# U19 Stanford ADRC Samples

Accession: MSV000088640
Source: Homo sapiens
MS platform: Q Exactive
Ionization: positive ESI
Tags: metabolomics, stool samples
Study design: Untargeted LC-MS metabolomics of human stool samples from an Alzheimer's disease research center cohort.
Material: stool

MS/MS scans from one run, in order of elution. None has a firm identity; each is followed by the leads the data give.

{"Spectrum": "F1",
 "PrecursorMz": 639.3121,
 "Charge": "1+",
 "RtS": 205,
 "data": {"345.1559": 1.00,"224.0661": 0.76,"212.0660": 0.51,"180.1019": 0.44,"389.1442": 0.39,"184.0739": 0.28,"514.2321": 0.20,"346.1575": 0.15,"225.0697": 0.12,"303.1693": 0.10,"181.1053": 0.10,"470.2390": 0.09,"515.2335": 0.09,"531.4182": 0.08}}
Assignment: Formula: undetermined. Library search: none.

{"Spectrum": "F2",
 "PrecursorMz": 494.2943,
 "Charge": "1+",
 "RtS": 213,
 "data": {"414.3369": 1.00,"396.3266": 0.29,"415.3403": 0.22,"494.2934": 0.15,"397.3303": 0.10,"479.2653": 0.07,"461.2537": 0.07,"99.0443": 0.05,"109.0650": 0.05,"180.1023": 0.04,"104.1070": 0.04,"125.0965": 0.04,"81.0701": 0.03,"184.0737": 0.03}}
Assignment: Losses from the precursor: SO3 to 414.3369. C27H44NO5S+; most likely C27H43NO5S as [M+H]+. No structure assigned. Confidence 0.78.

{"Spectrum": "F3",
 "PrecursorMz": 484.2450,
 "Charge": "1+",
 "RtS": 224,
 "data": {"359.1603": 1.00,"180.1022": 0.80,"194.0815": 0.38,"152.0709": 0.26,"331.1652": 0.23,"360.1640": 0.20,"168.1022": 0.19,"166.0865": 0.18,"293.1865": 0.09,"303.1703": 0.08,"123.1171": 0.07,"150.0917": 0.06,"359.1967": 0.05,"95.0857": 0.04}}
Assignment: C26H34N3O6+; most likely C26H33N3O6 as [M+H]+. No structure assigned. Class: Tetrapyrroles and derivatives. Confidence 0.89.

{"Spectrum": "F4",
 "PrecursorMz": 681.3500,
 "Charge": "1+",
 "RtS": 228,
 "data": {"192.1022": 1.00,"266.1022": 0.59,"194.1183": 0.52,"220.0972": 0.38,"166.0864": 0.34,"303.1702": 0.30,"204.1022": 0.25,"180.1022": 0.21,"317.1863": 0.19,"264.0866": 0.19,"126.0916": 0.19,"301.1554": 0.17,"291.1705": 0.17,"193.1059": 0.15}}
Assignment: Small ions: 126.0916 C7H12NO+. Formula: undetermined. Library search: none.

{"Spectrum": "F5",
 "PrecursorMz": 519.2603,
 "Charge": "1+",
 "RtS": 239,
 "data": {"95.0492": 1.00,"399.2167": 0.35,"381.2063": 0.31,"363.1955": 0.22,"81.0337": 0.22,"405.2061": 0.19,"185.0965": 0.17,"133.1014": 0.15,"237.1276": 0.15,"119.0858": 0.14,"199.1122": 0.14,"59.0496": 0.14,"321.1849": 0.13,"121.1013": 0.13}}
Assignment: Ion formula probably C28H39O9+. Confidence 0.61.

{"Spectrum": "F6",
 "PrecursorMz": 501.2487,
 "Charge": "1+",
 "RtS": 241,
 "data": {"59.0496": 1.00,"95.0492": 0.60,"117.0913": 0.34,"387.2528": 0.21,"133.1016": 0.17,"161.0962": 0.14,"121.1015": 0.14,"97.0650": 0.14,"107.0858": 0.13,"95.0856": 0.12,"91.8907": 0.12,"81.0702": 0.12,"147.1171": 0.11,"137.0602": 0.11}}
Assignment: Ion formula probably C28H37O8+. Confidence 0.59.

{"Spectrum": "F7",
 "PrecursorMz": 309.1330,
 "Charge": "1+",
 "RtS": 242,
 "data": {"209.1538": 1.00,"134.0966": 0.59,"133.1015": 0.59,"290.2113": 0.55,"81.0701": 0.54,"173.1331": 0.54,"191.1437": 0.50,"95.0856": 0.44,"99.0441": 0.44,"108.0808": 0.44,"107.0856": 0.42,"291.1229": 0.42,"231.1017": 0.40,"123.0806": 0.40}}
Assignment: Losses from the precursor: H2O to 291.1229, C6H8O6 to 133.1015. C16H21O6+; most likely C16H20O6 as [M+H]+. No structure assigned. Confidence 0.77.

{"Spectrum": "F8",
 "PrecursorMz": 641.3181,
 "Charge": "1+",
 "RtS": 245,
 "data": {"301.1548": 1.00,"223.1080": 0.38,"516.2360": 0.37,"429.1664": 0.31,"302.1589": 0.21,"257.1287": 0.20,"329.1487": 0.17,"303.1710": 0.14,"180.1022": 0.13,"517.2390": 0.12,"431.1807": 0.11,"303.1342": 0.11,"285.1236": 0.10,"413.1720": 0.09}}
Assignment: Formula: undetermined. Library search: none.

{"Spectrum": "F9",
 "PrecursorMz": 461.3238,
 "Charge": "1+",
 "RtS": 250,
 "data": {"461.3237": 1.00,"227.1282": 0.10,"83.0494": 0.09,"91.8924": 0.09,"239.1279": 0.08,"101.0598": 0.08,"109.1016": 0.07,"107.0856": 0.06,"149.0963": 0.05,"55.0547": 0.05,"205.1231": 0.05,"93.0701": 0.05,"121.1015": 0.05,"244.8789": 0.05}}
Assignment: [M+Na]+ of C26H46O5; a weak lead is CC(CCC(O)CCO)C1CCC2C3C(O)CC4CC(O)CCC4(C)C3CC(O)C12C or something close to it. This ion alone may not settle the call. Confidence 0.60.

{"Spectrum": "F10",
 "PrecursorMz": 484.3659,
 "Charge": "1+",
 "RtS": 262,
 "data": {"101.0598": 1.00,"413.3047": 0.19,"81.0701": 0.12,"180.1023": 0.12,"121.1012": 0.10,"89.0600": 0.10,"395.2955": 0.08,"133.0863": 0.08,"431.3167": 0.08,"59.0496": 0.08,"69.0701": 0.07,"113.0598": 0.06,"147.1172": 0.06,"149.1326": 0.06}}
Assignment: Ion formula probably C27H50NO6+. A better scan would help confirm this. Confidence 0.68.

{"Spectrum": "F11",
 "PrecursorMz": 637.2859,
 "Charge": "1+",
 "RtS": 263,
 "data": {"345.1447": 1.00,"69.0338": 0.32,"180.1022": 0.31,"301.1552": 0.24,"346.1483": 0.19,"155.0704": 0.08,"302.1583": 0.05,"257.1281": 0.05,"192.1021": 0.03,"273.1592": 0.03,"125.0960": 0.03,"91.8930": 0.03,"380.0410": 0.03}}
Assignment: Small ions: 155.0704 C8H11O3+, 69.0338 C4H5O+. Formula: undetermined. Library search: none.

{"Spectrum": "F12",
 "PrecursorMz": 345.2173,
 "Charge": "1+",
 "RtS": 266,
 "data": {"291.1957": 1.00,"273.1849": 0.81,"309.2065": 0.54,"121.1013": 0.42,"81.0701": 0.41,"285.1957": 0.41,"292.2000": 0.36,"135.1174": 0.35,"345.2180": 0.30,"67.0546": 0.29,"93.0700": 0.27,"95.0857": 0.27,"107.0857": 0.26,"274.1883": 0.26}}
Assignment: Losses from the precursor: C2H4O2 to 285.1957. Small ions: 135.1174 C10H15+, 121.1013 C9H13+, 107.0857 C8H11+, 95.0857 C7H11+, 93.0700 C7H9+, 81.0701 C6H9+, 67.0546 C5H7+. Formula: undetermined. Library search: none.

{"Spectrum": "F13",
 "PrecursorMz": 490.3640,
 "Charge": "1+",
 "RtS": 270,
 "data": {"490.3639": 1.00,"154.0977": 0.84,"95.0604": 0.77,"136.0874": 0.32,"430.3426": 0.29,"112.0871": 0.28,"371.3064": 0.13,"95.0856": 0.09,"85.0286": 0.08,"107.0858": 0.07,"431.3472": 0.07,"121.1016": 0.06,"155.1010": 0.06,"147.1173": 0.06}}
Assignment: Losses from the precursor: C2H4O2 to 430.3426. Ion formula probably C28H48N3O4+. Confidence 0.51.

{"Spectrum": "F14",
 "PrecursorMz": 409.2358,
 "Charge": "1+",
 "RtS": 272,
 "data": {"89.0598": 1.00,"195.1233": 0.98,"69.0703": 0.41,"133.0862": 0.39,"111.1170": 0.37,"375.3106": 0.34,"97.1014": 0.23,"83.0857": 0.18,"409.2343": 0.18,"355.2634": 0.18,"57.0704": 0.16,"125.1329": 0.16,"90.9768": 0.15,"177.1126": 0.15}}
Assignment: Small ions: 133.0862 C6H13O3+, 125.1329 C9H17+, 111.1170 C8H15+, 97.1014 C7H13+, 89.0598 C4H9O2+, 83.0857 C6H11+, 69.0703 C5H9+, 57.0704 C4H9+. Possible markers: 133.0862 (polyethylene glycol unit), 89.0598 (polyethylene glycol unit). Candidate ion formulas, none certain: C19H38O7P+ 0.53. Top candidate: [M+H]+ of C19H37O7P. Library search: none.

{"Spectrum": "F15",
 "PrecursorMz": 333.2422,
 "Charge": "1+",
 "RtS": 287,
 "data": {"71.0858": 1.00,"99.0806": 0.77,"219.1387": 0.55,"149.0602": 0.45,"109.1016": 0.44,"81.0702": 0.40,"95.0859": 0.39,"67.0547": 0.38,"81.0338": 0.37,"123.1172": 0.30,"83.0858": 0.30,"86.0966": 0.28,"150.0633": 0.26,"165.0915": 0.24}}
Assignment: Small ions: 123.1172 C9H15+, 109.1016 C8H13+, 99.0806 C6H11O+, 95.0859 C7H11+, 81.0702 C6H9+, 81.0338 C5H5O+, 71.0858 C5H11+, 67.0547 C5H7+. Formula: undetermined. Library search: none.

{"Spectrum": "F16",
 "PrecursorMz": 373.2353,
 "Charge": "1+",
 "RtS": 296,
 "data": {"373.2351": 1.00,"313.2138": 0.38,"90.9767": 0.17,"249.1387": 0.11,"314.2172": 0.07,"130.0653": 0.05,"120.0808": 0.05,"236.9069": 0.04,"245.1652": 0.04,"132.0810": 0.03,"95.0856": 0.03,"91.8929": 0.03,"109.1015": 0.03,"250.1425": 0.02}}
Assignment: Losses from the precursor: C2H4O2 to 313.2138. Small ions: 132.0810 C9H10N+, 130.0653 C9H8N+, 120.0808 C8H10N+, 109.1015 C8H13+, 95.0856 C7H11+. Formula: undetermined. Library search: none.

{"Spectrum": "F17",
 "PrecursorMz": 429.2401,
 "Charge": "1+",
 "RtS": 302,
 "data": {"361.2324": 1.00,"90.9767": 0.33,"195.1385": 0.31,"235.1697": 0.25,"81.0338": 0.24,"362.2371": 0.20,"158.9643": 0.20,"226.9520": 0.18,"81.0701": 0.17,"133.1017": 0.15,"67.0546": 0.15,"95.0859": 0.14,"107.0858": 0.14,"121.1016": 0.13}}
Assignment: Composition C24H38KO4+; not identified further. Class: Steroids and steroid derivatives. This ion alone may not settle the call. Confidence 0.93.

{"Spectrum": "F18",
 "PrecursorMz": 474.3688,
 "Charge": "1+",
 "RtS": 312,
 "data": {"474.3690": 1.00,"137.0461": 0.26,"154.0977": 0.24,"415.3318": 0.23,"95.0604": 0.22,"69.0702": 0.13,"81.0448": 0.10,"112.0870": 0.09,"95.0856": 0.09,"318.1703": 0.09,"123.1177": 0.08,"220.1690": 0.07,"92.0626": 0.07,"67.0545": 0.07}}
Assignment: Small ions: 154.0977 C7H12N3O+, 137.0461 C5H5N4O+, 112.0870 C5H10N3+, 95.0856 C7H11+, 95.0604 C5H7N2+, 81.0448 C4H5N2+, 69.0702 C5H9+, 67.0545 C5H7+. Formula: undetermined. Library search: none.

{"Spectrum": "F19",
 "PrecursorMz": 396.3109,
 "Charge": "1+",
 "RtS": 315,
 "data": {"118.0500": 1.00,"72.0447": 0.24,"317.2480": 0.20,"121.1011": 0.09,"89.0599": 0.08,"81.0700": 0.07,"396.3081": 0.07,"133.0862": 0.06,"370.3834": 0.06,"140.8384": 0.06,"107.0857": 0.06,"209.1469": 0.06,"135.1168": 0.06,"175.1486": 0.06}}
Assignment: Ion formula probably C23H42NO4+. Confidence 0.57.

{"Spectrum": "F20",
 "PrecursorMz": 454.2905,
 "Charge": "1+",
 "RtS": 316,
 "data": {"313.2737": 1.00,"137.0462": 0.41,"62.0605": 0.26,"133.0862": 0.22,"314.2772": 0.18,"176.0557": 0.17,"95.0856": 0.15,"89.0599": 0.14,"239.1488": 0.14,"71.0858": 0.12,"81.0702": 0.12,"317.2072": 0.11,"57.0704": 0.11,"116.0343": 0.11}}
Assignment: Small ions: 137.0462 C5H5N4O+, 133.0862 C6H13O3+, 95.0856 C7H11+, 89.0599 C4H9O2+, 81.0702 C6H9+, 71.0858 C5H11+, 62.0605 C2H8NO+, 57.0704 C4H9+. Possible markers: 133.0862 (polyethylene glycol unit). Formula: undetermined. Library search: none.

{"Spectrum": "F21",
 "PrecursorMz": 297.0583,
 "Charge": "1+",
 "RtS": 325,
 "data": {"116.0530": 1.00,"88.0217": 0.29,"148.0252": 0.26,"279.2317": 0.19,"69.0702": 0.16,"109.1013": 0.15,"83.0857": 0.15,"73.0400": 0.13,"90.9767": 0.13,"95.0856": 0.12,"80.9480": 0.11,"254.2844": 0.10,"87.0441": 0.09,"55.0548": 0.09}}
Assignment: Small ions: 95.0856 C7H11+, 87.0441 C4H7O2+, 83.0857 C6H11+, 73.0400 C2H5N2O+, 69.0702 C5H9+, 55.0548 C4H7+. Formula: undetermined. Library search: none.

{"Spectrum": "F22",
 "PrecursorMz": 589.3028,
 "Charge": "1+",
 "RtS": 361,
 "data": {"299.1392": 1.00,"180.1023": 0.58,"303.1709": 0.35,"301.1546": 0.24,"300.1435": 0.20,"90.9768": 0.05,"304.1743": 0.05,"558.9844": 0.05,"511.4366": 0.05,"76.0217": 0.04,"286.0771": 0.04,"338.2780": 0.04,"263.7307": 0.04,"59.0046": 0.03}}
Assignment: [M+H]+ of C33H40N4O6; a weak lead is C=CC1=C(C)C(Cc2[nH]c(Cc3[nH]c(C=C4NC(=O)C(C)=C4CC)c(C)c3CCC(=O)O)c(CCC(=O)O)c2C)NC1=O or something close to it. Class: Tetrapyrroles and derivatives. Confidence 0.51.

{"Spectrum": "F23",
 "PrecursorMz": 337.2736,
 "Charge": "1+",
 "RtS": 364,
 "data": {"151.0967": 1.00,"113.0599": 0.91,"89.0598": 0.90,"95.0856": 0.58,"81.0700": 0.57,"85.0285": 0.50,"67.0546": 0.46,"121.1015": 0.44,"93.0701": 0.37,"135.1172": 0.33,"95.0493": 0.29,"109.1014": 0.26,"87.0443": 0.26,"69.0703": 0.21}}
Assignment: Composition C21H37O3+; not identified further. Confidence 0.99.
Possible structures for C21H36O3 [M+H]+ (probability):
  CCCCCC=CCC=CCCCCCC=CC(=O)CC(O)CO (in silico) (14%)
  CCCCCCCCC=CC=C(C)C1CCCC(CC(=O)OC)O1 (3%)
  none of these (83%)

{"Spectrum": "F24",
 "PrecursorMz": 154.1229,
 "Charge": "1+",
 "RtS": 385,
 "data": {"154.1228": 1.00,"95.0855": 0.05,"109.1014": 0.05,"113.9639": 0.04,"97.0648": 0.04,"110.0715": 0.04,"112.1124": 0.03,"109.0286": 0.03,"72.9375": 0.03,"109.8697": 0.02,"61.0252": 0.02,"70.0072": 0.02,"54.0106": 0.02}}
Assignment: Losses from the precursor: C2H2O to 112.1124, CH3NO to 109.1014. C9H16NO+; most likely C9H15NO as [M+H]+. No structure assigned.

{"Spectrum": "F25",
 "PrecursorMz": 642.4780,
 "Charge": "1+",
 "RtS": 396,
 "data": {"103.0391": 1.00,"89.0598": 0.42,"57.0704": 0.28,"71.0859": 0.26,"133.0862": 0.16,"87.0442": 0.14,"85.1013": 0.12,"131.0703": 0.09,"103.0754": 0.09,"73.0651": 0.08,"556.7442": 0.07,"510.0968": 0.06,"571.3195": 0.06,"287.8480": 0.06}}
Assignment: [M+NH4]+ of C32H64O11; a weak lead is CCCCCCCCCCCCCCOCCOCCOCCOCCOCCOCCOCCOCCOCC(=O)O or something close to it. Class: Carboxylic acids and derivatives. Confidence 0.51.
Possible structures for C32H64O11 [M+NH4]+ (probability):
  CCCCCCCCCCCCCCOCCOCCOCCOCCOCCOCCOCCOCCOCC(=O)O (51%)
  CCCCCCCCCCOCCOCCOCCOCCOCCOCCOCCOCCOCC(=O)OC(C)(C)C (6%)
  none of these (43%)

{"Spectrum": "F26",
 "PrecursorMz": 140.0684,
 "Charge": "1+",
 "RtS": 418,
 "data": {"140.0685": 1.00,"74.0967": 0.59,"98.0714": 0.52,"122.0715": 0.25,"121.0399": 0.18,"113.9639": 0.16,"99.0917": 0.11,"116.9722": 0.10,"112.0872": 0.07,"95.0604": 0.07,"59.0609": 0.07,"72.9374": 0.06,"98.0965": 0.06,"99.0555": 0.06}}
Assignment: Small ions: 99.0555 C4H7N2O+, 98.0714 C4H8N3+, 95.0604 C5H7N2+, 59.0609 C2H7N2+. Formula: undetermined. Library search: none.

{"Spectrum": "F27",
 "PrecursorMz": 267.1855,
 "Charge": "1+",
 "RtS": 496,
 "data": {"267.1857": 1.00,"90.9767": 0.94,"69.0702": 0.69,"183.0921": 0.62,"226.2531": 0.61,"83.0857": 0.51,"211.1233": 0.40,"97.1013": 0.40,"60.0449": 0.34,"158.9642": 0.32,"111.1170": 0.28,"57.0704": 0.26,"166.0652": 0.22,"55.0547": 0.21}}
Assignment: Losses from the precursor: C4H8 to 211.1233. Small ions: 97.1013 C7H13+, 83.0857 C6H11+, 69.0702 C5H9+, 60.0449 C2H6NO+, 57.0704 C4H9+, 55.0547 C4H7+. Formula: undetermined. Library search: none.
